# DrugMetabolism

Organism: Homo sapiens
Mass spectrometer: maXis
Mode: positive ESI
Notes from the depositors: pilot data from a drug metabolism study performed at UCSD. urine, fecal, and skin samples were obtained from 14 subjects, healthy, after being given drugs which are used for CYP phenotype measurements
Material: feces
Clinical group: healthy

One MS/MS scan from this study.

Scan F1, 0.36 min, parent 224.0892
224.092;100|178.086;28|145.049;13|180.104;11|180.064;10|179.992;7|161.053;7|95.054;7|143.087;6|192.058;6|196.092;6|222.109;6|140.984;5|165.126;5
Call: Tentative composition C11H14NO4+. A better scan would help confirm this.
